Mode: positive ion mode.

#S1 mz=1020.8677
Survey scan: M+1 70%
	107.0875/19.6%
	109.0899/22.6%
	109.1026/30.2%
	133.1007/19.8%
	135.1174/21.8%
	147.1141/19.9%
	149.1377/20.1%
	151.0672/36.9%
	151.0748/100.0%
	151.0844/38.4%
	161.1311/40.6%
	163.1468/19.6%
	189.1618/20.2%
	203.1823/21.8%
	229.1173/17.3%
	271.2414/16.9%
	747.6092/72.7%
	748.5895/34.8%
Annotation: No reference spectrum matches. Formula: undetermined. Fragments with one fitting formula: 135.1174 C10H15+, 109.1026 C8H13+. Elutes at 9.7 min. CE 20.

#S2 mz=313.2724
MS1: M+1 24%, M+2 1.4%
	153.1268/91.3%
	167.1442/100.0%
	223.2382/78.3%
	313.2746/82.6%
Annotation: Tentative composition C19H37O3+. This ion alone may not settle the call. Elutes at 2.5 min. CE 20.
Peaks:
313.2746: C19H37O3+ (precursor)
167.1442: C11H19O+
153.1268: C10H17O+

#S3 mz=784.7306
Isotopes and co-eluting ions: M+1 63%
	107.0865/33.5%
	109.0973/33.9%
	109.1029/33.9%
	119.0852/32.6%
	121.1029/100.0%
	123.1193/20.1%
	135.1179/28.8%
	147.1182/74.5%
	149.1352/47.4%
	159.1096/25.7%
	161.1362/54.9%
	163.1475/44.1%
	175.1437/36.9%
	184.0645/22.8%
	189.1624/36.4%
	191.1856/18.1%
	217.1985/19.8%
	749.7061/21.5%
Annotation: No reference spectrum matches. Formula: undetermined. Fragments with one fitting formula: 135.1179 C10H15+, 109.1029 C8H13+, 107.0865 C8H11+. Elutes at 7.5 min. CE 20.

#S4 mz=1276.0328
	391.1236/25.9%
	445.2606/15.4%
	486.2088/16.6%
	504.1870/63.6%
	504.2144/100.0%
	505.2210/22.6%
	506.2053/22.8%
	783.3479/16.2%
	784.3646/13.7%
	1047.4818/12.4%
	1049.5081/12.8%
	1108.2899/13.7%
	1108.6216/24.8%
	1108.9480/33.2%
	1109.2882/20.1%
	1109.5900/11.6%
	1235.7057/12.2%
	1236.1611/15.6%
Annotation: Likely multiply charged ion. This ion alone may not settle the call. The spectrum may be mixed. Elutes at 1.8 min. CE 20.

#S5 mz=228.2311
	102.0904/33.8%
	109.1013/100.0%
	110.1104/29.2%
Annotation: Tentative composition C14H30NO+. Elutes at 1.8 min. CE 20.
Structure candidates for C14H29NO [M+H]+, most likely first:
Tetradecanamide, CCCCCCCCCCCCCC(N)=O (30%)
something else (70%)
Peaks:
109.1013: C8H13+
102.0904: C5H12NO+

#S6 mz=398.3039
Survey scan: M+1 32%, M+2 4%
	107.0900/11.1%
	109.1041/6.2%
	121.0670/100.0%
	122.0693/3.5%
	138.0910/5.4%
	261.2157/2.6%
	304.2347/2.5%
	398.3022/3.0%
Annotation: Ion formula C26H40NO2+; adduct and structure open. Much of the strong signal is not assigned to this ion. Elutes at 2.0 min. CE 20.

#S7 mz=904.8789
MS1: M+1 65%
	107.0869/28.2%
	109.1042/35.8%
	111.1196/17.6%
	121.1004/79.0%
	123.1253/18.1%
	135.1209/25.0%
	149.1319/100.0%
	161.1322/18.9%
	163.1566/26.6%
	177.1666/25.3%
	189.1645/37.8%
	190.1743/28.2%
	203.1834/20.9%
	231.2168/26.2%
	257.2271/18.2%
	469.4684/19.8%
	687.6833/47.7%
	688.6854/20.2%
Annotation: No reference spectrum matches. Formula: undetermined. Fragments with one fitting formula: 163.1566 C6H19N4O+, 107.0869 C8H11+. Elutes at 10.9 min. CE 20.

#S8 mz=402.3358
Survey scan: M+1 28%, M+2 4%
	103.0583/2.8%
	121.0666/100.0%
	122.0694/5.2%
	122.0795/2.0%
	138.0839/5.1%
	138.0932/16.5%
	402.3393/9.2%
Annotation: Ion formula C26H44NO2+; adduct and structure open. Class: Phenols. A better scan would help confirm this. Elutes at 2.6 min. CE 20.
Peaks:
402.3393: C26H44NO2+ (precursor)
121.0666: C8H9O+

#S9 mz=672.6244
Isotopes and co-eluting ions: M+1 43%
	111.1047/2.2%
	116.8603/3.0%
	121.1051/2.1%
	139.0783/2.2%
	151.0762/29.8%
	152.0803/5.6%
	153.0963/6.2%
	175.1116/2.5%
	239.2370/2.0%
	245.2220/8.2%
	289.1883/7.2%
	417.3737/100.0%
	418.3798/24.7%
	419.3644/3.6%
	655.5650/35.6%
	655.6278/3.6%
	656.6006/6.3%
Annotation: Tentatively CCCCCCCCCCCCCCCC(=O)Oc1cc2c(c(C)c1C)OC(C)(CCCC(C)CCCC(C)CCCC(C)C)CC2 or a related isomer (C44H78O3, [M+NH4]+). Elutes at 8.3 min. CE 20.
Structure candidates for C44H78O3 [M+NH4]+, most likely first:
CCCCCCCCCCCCCCCC(=O)Oc1cc2c(c(C)c1C)OC(C)(CCCC(C)CCCC(C)CCCC(C)C)CC2 (21%)
CCCCCCCCCCCCCCCC(=O)Oc1cc2c(c(C)c1C)OC(C)C(CCCC(C)CCCC(C)CCCC(C)C)C2 (7%)
CCCCCCCCCCCCCCCCC1(C)CCc2cc(OC(=O)CCCCCCCCCCCCCCC)c(C)c(C)c2O1 (in silico) (5%)
CCCCCCCCCCCCCCCC(=O)Oc1cc(C)c2c(c1C)CCC(C)(CCCC(C)CCCC(C)CCCC(C)C)O2 (in silico) (3%)
something else (64%)
Peaks:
656.6006: C43H78NO3+
417.3737: C28H49O2+
151.0762: C9H11O2+

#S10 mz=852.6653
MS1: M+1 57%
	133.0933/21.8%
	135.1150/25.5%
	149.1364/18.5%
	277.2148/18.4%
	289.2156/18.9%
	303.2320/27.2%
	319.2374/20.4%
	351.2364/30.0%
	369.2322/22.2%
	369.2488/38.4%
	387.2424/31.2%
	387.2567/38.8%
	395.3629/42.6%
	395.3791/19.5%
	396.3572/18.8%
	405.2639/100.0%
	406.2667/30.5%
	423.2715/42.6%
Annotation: Ion formula C53H90NO7+; adduct and structure open. A better scan would help confirm this. Elutes at 5.5 min. CE 20.
Peaks:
405.2639: C24H37O5+
395.3629: C29H47+
351.2364: C17H35O7+
303.2320: C20H31O2+
289.2156: C19H29O2+
277.2148: C18H29O2+

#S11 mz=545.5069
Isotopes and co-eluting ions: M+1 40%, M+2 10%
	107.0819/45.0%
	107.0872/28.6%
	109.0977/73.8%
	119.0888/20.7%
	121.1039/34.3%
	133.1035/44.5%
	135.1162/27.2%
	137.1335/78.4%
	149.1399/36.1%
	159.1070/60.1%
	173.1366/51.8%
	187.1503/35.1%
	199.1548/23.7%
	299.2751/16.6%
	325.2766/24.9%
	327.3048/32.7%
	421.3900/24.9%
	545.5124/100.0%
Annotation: Tentative composition C40H65+. Much of the strong signal is not assigned to this ion. Elutes at 9.0 min. CE 20.

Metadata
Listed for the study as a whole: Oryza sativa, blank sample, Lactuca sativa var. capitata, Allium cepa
Acquired on: Waters Xevo G2 Q-Tof
Run details: cultivar: Ebisu; organism: Cucurbita maxima; growth med: soil (promix and vermiculite); tissue: leaf, stem
Data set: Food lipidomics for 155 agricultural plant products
